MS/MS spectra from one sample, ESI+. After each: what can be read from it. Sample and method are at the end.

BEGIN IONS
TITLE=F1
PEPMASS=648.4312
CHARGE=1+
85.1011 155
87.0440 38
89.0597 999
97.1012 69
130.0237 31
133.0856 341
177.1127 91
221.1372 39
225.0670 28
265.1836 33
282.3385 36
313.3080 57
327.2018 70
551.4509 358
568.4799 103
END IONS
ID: Ion C30H66NO11S+, likely [M+NH4]+ of C30H62O11S; structure open. tR 8.2 min.
Chance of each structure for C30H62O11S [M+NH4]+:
  50% CCCCCCCCCCCCCCCCOCCOCCOCCOCCOCCOCCOCCOS(=O)(=O)O
  50% something else
Fragment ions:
  85.1011: C6H13+
  89.0597: C4H9O2+
  97.1012: C7H13+
  133.0856: C6H13O3+
  177.1127: C8H17O4+
  327.2018: C14H31O8+
  551.4509: C30H63O8+ (H3NO3S lost)

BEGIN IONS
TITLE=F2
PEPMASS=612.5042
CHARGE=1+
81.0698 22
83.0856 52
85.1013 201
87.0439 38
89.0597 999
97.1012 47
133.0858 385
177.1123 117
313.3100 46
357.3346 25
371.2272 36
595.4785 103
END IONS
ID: Tentatively CCCCCCCCCCCCCCCCOCCOCCOCCOCCOCCOCCOCCOCCO or a related isomer (C32H66O9, [M+NH4]+). Class: Organooxygen compounds. tR 8.2 min.
Chance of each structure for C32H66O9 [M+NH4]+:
  54% CCCCCCCCCCCCCCCCOCCOCCOCCOCCOCCOCCOCCOCCO
  46% something else
Fragment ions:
  83.0856: C6H11+
  85.1013: C6H13+
  97.1012: C7H13+
  313.3100: C20H41O2+
  595.4785: C32H67O9+ (NH3 lost)

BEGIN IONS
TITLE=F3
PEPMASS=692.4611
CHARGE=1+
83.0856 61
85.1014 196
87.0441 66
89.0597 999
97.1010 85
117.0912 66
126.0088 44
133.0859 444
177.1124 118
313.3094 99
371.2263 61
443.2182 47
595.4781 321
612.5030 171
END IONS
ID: Neutral losses: SO3 to 612.5030. Small ions: 133.0859 C6H13O3+, 117.0912 C6H13O2+, 97.1010 C7H13+, 89.0597 C4H9O2+, 87.0441 C4H7O2+, 85.1014 C6H13+, 83.0856 C6H11+. Possible markers: 133.0859 (polyethylene glycol unit), 89.0597 (polyethylene glycol unit). tR 8.2 min.

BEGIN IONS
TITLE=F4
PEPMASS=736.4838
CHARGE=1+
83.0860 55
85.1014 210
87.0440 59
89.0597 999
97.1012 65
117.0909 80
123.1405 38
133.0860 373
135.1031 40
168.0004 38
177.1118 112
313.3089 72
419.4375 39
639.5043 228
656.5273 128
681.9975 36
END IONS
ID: Tentatively CCCCCCCCCCCCCCCCOCCOCCOCCOCCOCCOCCOCCOCCOCCOS(=O)(=O)O or a related isomer (C34H70O13S, [M+NH4]+). tR 8.3 min.
Chance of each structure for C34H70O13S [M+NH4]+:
  53% CCCCCCCCCCCCCCCCOCCOCCOCCOCCOCCOCCOCCOCCOCCOS(=O)(=O)O
  47% something else
Fragment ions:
  83.0860: C6H11+
  85.1014: C6H13+
  87.0440: C4H7O2+
  89.0597: C4H9O2+
  97.1012: C7H13+
  117.0909: C6H13O2+
  133.0860: C6H13O3+
  177.1118: C8H17O4+
  313.3089: C20H41O2+
  639.5043: C34H71O10+ (H3NO3S lost)

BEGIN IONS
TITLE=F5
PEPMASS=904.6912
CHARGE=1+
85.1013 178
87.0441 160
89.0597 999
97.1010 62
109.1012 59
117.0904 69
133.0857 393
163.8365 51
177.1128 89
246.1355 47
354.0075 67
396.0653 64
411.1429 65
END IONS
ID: Ion C46H98NO15+, likely [M+NH4]+ of C46H94O15; structure open. tR 8.3 min.
Chance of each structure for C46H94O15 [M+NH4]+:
  48% CCCCCCCCCCCCCCCCCCOCCOCCOCCOCCOCCOCCOCCOCCOCCOCCOCCOCCOCCOCCO
  52% something else
Fragment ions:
  85.1013: C6H13+
  87.0441: C4H7O2+
  89.0597: C4H9O2+
  97.1010: C7H13+
  109.1012: C8H13+
  117.0904: C6H13O2+
  133.0857: C6H13O3+
  177.1128: C8H17O4+

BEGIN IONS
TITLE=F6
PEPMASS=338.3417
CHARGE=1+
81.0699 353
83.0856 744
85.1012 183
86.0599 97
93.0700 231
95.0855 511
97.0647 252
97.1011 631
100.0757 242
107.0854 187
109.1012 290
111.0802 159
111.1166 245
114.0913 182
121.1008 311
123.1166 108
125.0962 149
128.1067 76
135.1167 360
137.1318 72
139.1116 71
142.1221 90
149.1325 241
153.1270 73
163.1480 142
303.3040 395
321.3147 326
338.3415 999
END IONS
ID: Ion C22H44NO+, likely [M+H]+ of C22H43NO; structure open. tR 8.3 min.
Fragment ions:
  81.0699: C6H9+
  83.0856: C6H11+
  85.1012: C6H13+
  86.0599: C4H8NO+
  93.0700: C7H9+
  95.0855: C7H11+
  97.0647: C6H9O+
  97.1011: C7H13+
  100.0757: C5H10NO+
  107.0854: C8H11+
  109.1012: C8H13+
  111.0802: C7H11O+
  111.1166: C8H15+
  114.0913: C6H12NO+
  123.1166: C9H15+
  128.1067: C7H14NO+
  135.1167: C10H15+
  137.1318: C10H17+
  139.1116: C9H15O+
  142.1221: C8H16NO+
  149.1325: C11H17+
  153.1270: C10H17O+
  163.1480: C12H19+
  303.3040: C22H39+ (H2O + NH3 lost)
  321.3147: C22H41O+ (NH3 lost)
  338.3415: C22H44NO+ (precursor)

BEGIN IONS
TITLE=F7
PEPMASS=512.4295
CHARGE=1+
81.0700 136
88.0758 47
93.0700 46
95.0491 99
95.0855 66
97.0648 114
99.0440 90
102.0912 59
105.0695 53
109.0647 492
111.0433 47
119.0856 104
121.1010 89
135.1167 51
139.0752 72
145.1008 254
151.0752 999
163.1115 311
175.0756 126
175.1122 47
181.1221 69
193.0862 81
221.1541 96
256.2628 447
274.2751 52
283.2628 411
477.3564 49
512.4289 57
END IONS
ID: Ion formula probably C30H58NO5+. This ion alone may not settle the call. tR 8.3 min.
Fragment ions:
  81.0700: C6H9+
  93.0700: C7H9+
  95.0491: C6H7O+
  95.0855: C7H11+
  97.0648: C6H9O+
  99.0440: C5H7O2+
  105.0695: C8H9+
  109.0647: C7H9O+
  111.0433: C6H7O2+
  119.0856: C9H11+
  135.1167: C10H15+
  139.0752: C8H11O2+
  145.1008: C11H13+
  151.0752: C9H11O2+
  163.1115: C11H15O+
  175.0756: C11H11O2+
  175.1122: C12H15O+
  181.1221: C11H17O2+
  193.0862: C11H13O3+
  221.1541: C14H21O2+
  256.2628: C16H34NO+
  283.2628: C18H35O2+
  512.4289: C30H58NO5+ (precursor)

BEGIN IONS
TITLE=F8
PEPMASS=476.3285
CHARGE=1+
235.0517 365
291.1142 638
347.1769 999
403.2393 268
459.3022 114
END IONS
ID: [M+NH4]+ of C28H43O3P; best candidate, uncertain: bis(2,4-ditert-butylphenyl) hydrogen phosphite, CC(C)(C)c1ccc(OP(O)Oc2ccc(C(C)(C)C)cc2C(C)(C)C)c(C(C)(C)C)c1. Class: Benzene and substituted derivatives. tR 8.4 min.
Chance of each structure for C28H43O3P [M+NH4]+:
  57% bis(2,4-ditert-butylphenyl) hydrogen phosphite, CC(C)(C)c1ccc(OP(O)Oc2ccc(C(C)(C)C)cc2C(C)(C)C)c(C(C)(C)C)c1
  43% something else
Fragment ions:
  235.0517: C12H12O3P+
  291.1142: C16H20O3P+
  347.1769: C20H28O3P+
  403.2393: C24H36O3P+ (C4H11N lost)
  459.3022: C28H44O3P+ (NH3 lost)

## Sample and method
Study organism: Homo sapiens
MS platform: Q Exactive
Extract: ethanol
Material: surface swab
Setting: house
Dataset: Homechem LCMS data
Tags: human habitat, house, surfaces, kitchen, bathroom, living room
